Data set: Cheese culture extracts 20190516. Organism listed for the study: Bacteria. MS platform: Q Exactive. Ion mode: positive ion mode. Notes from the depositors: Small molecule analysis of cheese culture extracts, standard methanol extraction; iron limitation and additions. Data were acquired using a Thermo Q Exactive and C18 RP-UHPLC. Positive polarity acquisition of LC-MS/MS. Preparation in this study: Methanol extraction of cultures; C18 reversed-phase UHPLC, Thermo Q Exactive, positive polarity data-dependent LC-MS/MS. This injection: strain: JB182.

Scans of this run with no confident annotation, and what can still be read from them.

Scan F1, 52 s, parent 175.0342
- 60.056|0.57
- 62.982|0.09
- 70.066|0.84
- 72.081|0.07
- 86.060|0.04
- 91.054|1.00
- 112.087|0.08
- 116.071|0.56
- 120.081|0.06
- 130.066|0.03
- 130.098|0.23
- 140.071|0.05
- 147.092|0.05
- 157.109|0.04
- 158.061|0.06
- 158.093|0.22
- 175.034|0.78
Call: No annotation.

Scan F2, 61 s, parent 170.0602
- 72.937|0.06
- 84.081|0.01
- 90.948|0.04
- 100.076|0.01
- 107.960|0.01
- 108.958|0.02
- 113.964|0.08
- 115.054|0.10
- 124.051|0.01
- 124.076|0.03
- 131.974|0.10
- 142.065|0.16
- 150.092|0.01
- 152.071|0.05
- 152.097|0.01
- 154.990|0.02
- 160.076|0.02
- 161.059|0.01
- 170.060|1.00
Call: C11H8NO+; most likely C11H7NO as [M+H]+. No structure assigned.

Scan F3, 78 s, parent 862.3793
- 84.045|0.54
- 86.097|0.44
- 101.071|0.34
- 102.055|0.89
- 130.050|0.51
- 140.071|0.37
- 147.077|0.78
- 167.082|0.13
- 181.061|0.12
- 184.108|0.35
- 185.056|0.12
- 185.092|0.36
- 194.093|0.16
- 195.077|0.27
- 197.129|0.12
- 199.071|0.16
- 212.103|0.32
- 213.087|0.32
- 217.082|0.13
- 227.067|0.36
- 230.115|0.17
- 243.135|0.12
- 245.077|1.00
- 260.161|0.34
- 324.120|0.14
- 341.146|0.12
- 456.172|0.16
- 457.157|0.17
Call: Fragments with one fitting formula: 167.082 C8H11N2O2+, 147.077 C5H11N2O3+, 140.071 C7H10NO2+, 130.050 C5H8NO3+, 102.055 C4H8NO2+, 101.071 C4H9N2O+, 86.097 C5H12N+, 84.045 C4H6NO+. Often a marker: 86.097 (leucine or isoleucine immonium), 84.045 (glutamate or glutamine fragment); isomers are possible.

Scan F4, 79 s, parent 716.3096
- 74.060|0.18 "C3H8NO+"
- 83.060|0.15 "C4H7N2+"
- 84.045|0.83 "C4H6NO+"
- 86.097|0.88 "C5H12N+"
- 101.071|0.54 "C4H9N2O+"
- 102.055|1.00 "C4H8NO2+"
- 130.050|0.20 "C5H8NO3+"
- 140.071|0.47 "C7H10NO2+"
- 167.082|0.18 "C8H11N2O2+"
- 181.061|0.24 "C8H9N2O3+"
- 184.108|0.34 "C8H14N3O2+"
- 185.092|0.40 "C8H13N2O3+"
- 194.093|0.16 "C9H12N3O2+"
- 195.076|0.23 "C9H11N2O3+"
- 197.129|0.22 "C10H17N2O2+"
- 199.071|0.15 "C8H11N2O4+"
- 203.103|0.26
- 212.103|0.41 "C9H14N3O3+"
- 213.088|0.36
- 217.082|0.26 "C8H13N2O5+"
- 227.066|0.40 "C9H11N2O5+"
- 230.114|0.23
- 231.097|0.27 "C9H15N2O5+"
- 245.077|0.94 "C9H13N2O6+"
- 324.120|0.14 "C14H18N3O6+"
- 346.125|0.18 "C13H20N3O8+"
- 358.161|0.18 "C15H24N3O7+"
- 456.173|0.15 "C18H26N5O9+"
Call: Best ion formula, uncertain: C29H46N7O14+. This ion alone may not settle the call.

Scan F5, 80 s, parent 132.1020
- 72.937|0.21
- 86.097|1.00 "C5H12N+ (loss of CH2O2)"
- 90.948|0.13
- 108.958|0.07
- 113.964|0.15
Call: [M+H]+ of C6H13NO2; a weak lead is Isoleucine, CCC(C)C(N)C(=O)O or something close to it. Class: Carboxylic acids and derivatives.
Ranked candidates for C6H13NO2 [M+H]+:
- 0.53 Isoleucine, CCC(C)C(N)C(=O)O
- 0.06 Leucine, CC(C)CC(N)C(=O)O
- 0.41 none of these

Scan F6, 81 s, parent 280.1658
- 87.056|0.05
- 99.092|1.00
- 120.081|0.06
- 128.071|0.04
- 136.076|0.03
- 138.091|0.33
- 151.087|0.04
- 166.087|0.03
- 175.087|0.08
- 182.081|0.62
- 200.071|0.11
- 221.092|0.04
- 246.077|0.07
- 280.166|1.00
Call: Tentative formulas, best first: C14H22N3O3+ 0.68. Top candidate: [M+H]+ of C14H21N3O3. Under C14H22N3O3+: peaks explained: 182.081 C9H12NO3+, 175.087 C10H11N2O+, 138.091 C8H12NO+, 120.081 C8H10N+, 99.092 C5H11N2+, 87.056 C3H7N2O+.

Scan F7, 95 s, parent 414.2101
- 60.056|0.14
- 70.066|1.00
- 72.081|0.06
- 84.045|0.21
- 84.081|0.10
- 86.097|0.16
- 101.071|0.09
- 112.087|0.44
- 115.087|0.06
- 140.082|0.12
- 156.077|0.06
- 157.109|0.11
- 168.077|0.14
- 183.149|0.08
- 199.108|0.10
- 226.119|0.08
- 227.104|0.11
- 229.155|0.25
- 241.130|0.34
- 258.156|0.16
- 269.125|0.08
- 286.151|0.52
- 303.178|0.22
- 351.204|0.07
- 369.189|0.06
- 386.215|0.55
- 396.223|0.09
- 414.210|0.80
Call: Losses from the precursor: CO to 386.215. Fragments with one fitting formula: 168.077 C7H10N3O2+, 157.109 C6H13N4O+, 156.077 C6H10N3O2+, 140.082 C6H10N3O+, 112.087 C5H10N3+, 101.071 C4H9N2O+, 86.097 C5H12N+, 84.081 C5H10N+, 84.045 C4H6NO+, 72.081 C4H10N+, 70.066 C4H8N+. Often a marker: 86.097 (leucine or isoleucine immonium), 84.045 (glutamate or glutamine fragment), 70.066 (proline immonium); isomers are possible. Tentative formulas, best first: C16H28N7O6+ 0.22.

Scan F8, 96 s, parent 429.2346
- 69.070|0.03
- 70.066|0.04
- 72.081|0.19 "C4H10N+"
- 74.060|0.09 "C3H8NO+"
- 84.045|0.06 "C4H6NO+"
- 84.081|0.04 "C5H10N+"
- 86.097|1.00 "C5H12N+"
- 102.055|0.03
- 130.050|0.05 "C5H8NO3+"
- 142.123|0.21 "C8H16NO+"
- 173.129|0.22 "C8H17N2O2+"
- 183.113|0.03
- 187.144|0.37 "C9H19N2O2+"
- 197.128|0.13 "C10H17N2O2+"
- 201.124|0.13 "C9H17N2O3+"
- 215.139|0.36 "C10H19N2O3+"
- 295.095|0.03
- 296.198|0.05 "C15H26N3O3+ (loss of C4H7NO4)"
- 316.151|0.13 "C13H22N3O6+ (loss of C6H11NO)"
- 429.236|0.05 "precursor"
Call: Best ion formula, uncertain: C19H33N4O7+.

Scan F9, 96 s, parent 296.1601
- 70.065|0.03
- 72.081|0.16 "C4H10N+"
- 84.081|0.05 "C5H10N+"
- 86.097|0.29 "C5H12N+"
- 87.100|0.03
- 99.092|0.71 "C5H11N2+ (loss of C9H11NO4)"
- 126.091|0.04 "C7H12NO+ (loss of C7H10N2O3)"
- 127.087|0.07 "C6H11N2O+ (loss of C8H11NO3)"
- 153.102|1.00 "C8H13N2O+ (loss of C6H9NO3)"
- 154.086|0.08 "C8H12NO2+ (loss of C6H10N2O2)"
- 155.082|0.03
- 197.128|0.11 "C10H17N2O2+ (loss of C4H5NO2)"
- 254.093|0.08
- 296.161|0.77 "precursor"
Call: Best ion formula, uncertain: C14H22N3O4+.

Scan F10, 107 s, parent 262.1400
- 60.045|0.07 "C2H6NO+"
- 84.045|0.05 "C4H6NO+ (loss of C6H14N2O4)"
- 84.081|1.00 "C5H10N+ (loss of C5H10N2O5)"
- 85.040|0.09 "C3H5N2O+ (loss of C7H15NO4)"
- 86.097|0.06 "C5H12N+ (loss of C5H8N2O5)"
- 88.040|0.13 "C3H6NO2+ (loss of C7H14N2O3)"
- 101.108|0.07 "C5H13N2+ (loss of C5H7NO5)"
- 129.103|0.71 "C6H13N2O+ (loss of C4H7NO4)"
- 130.065|0.11 "C9H8N+ (loss of CH12N2O5)"
- 130.087|0.60 "C6H12NO2+ (loss of C4H8N2O3)"
- 132.081|0.17 "C9H10N+ (loss of CH10N2O5)"
- 146.060|0.06 "C9H8NO+ (loss of CH12N2O4)"
- 147.113|0.49 "C6H15N2O2+ (loss of C4H5NO3)"
- 157.098|0.06 "C7H13N2O2+ (loss of C3H7NO3)"
- 184.108|0.05 "C8H14N3O2+ (loss of C2H6O3)"
- 187.087|0.05
- 188.071|0.56
- 201.111|0.06
- 205.098|0.18
- 209.093|0.13 "C10H13N2O3+ (loss of 2 H2O + NH3)"
- 216.114|0.10
- 218.138|0.05
- 226.119|0.11 "C10H16N3O3+ (loss of 2 H2O)"
- 227.103|0.05 "C10H15N2O4+ (loss of H2O + NH3)"
- 239.023|0.06
- 244.129|0.07 "C10H18N3O4+ (loss of H2O)"
- 245.114|0.12 "C10H17N2O5+ (loss of NH3)"
- 262.141|0.59 "precursor"
Call: Best ion formula, uncertain: C10H20N3O5+. This spectrum alone may not be enough to confirm it.

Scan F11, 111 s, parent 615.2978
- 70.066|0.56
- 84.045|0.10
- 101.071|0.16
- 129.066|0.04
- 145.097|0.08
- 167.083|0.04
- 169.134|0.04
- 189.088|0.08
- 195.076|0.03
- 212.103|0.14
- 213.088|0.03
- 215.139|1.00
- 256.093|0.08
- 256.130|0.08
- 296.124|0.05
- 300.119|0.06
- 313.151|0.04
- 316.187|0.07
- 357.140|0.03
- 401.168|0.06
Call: Fragments with one fitting formula: 145.097 C6H13N2O2+, 101.071 C4H9N2O+, 84.045 C4H6NO+, 70.066 C4H8N+. Often a marker: 70.066 (proline immonium); isomers are possible.

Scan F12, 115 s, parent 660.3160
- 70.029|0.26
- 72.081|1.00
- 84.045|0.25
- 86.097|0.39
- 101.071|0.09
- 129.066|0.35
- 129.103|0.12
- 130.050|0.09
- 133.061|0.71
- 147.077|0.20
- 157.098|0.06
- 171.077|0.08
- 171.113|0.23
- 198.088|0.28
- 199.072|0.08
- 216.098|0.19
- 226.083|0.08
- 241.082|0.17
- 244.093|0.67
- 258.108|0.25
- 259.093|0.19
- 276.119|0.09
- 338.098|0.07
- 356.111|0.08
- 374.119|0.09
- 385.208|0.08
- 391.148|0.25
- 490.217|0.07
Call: Fragments with one fitting formula: 171.113 C8H15N2O2+, 171.077 C7H11N2O3+, 147.077 C5H11N2O3+, 130.050 C5H8NO3+, 129.103 C6H13N2O+, 129.066 C5H9N2O2+, 101.071 C4H9N2O+, 86.097 C5H12N+, 84.045 C4H6NO+, 72.081 C4H10N+, 70.029 C3H4NO+. Often a marker: 86.097 (leucine or isoleucine immonium), 84.045 (glutamate or glutamine fragment); isomers are possible. Tentative formulas, best first: C30H50N3O11S+ 0.27.

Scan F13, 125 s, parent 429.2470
- 70.066|0.29 "C4H8N+"
- 72.081|0.04 "C4H10N+"
- 84.045|0.09 "C4H6NO+"
- 84.081|0.07 "C5H10N+"
- 86.097|0.23 "C5H12N+"
- 102.055|0.06 "C4H8NO2+"
- 112.087|0.10 "C5H10N3+"
- 120.066|0.04 "C4H10NO3+"
- 122.027|0.08
- 127.087|0.09 "C6H11N2O+"
- 129.066|0.05 "C5H9N2O2+"
- 130.050|0.04 "C5H8NO3+"
- 152.082|0.06 "C7H10N3O+"
- 157.061|0.07 "C6H9N2O3+"
- 169.109|0.07 "C7H13N4O+"
- 183.113|0.06 "C9H15N2O2+"
- 187.145|0.05 "C9H19N2O2+"
- 197.092|0.34 "C9H13N2O3+"
- 207.078|0.05
- 211.109|0.09 "C10H15N2O3+"
- 215.139|0.10 "C10H19N2O3+"
- 225.087|0.26 "C10H13N2O4+"
- 243.098|0.09 "C10H15N2O5+ (loss of C8H18N4O)"
- 316.162|0.22 "C12H22N5O5+ (loss of C6H11NO)"
- 338.171|0.05 "C16H24N3O5+ (loss of C2H9N3O)"
- 356.182|0.10 "C16H26N3O6+ (loss of C2H7N3)"
- 412.219|0.09 "C18H30N5O6+ (loss of NH3)"
- 429.246|1.00 "precursor"
Call: Best ion formula, uncertain: C18H33N6O6+. A better scan would help confirm this.

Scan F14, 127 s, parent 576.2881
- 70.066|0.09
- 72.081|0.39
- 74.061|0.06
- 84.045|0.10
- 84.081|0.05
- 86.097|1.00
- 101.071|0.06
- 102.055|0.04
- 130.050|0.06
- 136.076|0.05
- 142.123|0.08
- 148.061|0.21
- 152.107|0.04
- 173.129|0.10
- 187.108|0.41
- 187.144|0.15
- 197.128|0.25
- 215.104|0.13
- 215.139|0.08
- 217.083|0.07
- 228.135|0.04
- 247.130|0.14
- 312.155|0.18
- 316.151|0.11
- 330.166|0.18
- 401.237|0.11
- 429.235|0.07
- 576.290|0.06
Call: Fragments with one fitting formula: 173.129 C8H17N2O2+, 148.061 C5H10NO4+, 142.123 C8H16NO+, 130.050 C5H8NO3+, 101.071 C4H9N2O+, 86.097 C5H12N+, 84.081 C5H10N+, 84.045 C4H6NO+, 74.061 C3H8NO+, 72.081 C4H10N+, 70.066 C4H8N+. Often a marker: 86.097 (leucine or isoleucine immonium); isomers are possible.

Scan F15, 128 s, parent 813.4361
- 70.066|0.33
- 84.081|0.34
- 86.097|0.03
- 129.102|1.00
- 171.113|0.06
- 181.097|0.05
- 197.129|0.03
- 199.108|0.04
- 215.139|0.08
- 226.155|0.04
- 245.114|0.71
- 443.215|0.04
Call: Fragments with one fitting formula: 171.113 C8H15N2O2+, 129.102 C6H13N2O+, 84.081 C5H10N+, 70.066 C4H8N+. Often a marker: 84.081 (lysine or pipecolate immonium), 70.066 (proline immonium); isomers are possible.

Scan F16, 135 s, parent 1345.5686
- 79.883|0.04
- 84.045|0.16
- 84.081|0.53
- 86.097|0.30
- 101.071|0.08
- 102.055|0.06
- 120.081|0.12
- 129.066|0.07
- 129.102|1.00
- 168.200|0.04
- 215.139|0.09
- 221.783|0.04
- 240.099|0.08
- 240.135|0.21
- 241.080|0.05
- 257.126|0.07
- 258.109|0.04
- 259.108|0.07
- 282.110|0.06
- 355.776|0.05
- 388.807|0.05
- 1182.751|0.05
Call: Fragments with one fitting formula: 129.102 C6H13N2O+, 129.066 C5H9N2O2+, 120.081 C8H10N+, 102.055 C4H8NO2+, 101.071 C4H9N2O+, 86.097 C5H12N+, 84.081 C5H10N+, 84.045 C4H6NO+. Often a marker: 86.097 (leucine or isoleucine immonium), 84.081 (lysine or pipecolate immonium), 84.045 (glutamate or glutamine fragment); isomers are possible.

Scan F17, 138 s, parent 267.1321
- 56.050|0.02 "C3H6N+"
- 58.066|0.01 "C3H8N+"
- 70.066|0.01 "C4H8N+ (loss of C7H12NNaO4)"
- 72.081|0.01 "C4H10N+ (loss of C7H10NNaO4)"
- 74.060|0.19 "C3H8NO+ (loss of C8H12NNaO3)"
- 84.045|0.01 "C4H6NO+ (loss of C7H14NNaO3)"
- 84.081|0.02 "C5H10N+ (loss of C6H10NNaO4)"
- 86.097|0.01
- 120.081|0.07 "C8H10N+ (loss of C3H10NNaO4)"
- 123.053|0.03 "C4H8N2NaO+ (loss of C7H12O3)"
- 124.037|0.02 "C4H7NNaO2+ (loss of C7H13NO2)"
- 151.048|0.14 "C5H8N2NaO2+ (loss of C6H12O2)"
- 152.032|0.14 "C5H7NNaO3+ (loss of C6H13NO)"
- 166.087|0.10 "C9H12NO2+ (loss of C2H8NNaO2)"
- 169.059|0.17 "C5H10N2NaO3+ (loss of C6H10O)"
- 176.107|0.01
- 221.129|0.02
- 221.166|0.01
- 222.111|0.01 "C10H17NNaO3+ (loss of CH3NO)"
- 224.143|0.01
- 249.122|0.02 "C11H18N2NaO3+ (loss of H2O)"
- 250.105|0.14 "C11H17NNaO4+ (loss of NH3)"
- 267.132|1.00 "precursor"
Call: Likely hexanoylglutamine, CCCCCC(=O)NC(CCC(N)=O)C(=O)O or a close isomer (C11H20N2O4, [M+Na]+). Class: Carboxylic acids and derivatives.
Ranked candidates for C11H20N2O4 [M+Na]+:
- 0.27 hexanoylglutamine, CCCCCC(=O)NC(CCC(N)=O)C(=O)O
- 0.06 isocaproylglutamine, CC(C)CCC(=O)NC(CCC(N)=O)C(=O)O
- 0.67 none of these

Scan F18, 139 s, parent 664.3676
- 84.045|0.06 "C4H6NO+"
- 84.081|0.31 "C5H10N+"
- 86.097|0.32 "C5H12N+"
- 102.055|0.03
- 120.081|0.09 "C8H10N+"
- 129.102|1.00 "C6H13N2O+"
- 130.050|0.06 "C5H8NO3+"
- 147.077|0.11 "C5H11N2O3+"
- 173.129|0.07 "C8H17N2O2+"
- 215.139|0.08 "C10H19N2O3+"
- 240.134|0.12 "C11H18N3O3+"
- 243.135|0.05
- 294.146|0.05
- 422.241|0.05 "C20H32N5O5+"
- 518.298|0.04 "C26H40N5O6+ (loss of C5H10N2O3)"
Call: [M+H]+ of C31H49N7O9; a weak lead is CCC(C)C(N)C(=O)NC(CCC(=O)O)C(=O)NC(CCCCN)C(=O)NC(Cc1ccccc1)C(=O)NC(CCC(N)=O)C(=O)O or something close to it.
Ranked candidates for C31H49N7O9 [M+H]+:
- 0.38 CCC(C)C(N)C(=O)NC(CCC(=O)O)C(=O)NC(CCCCN)C(=O)NC(Cc1ccccc1)C(=O)NC(CCC(N)=O)C(=O)O
- 0.62 none of these

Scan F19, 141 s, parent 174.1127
- 86.097|1.00 "C5H12N+ (loss of C3H4O3)"
- 118.065|0.09
- 128.107|0.18 "C7H14NO+ (loss of CH2O2)"
- 132.045|0.10
- 132.102|0.26 "C6H14NO2+ (loss of C2H2O)"
- 146.060|0.38
Call: [M+H]+ of C8H15NO3; a weak lead is N-acetyl-l-leucine, CC(=O)NC(CC(C)C)C(=O)O or something close to it. Class: Carboxylic acids and derivatives.
Ranked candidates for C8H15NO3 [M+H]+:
- 0.56 N-acetyl-l-leucine, CC(=O)NC(CC(C)C)C(=O)O
- 0.03 N-acetyl-d-norleucine, CCCCC(NC(C)=O)C(=O)O
- 0.41 none of these
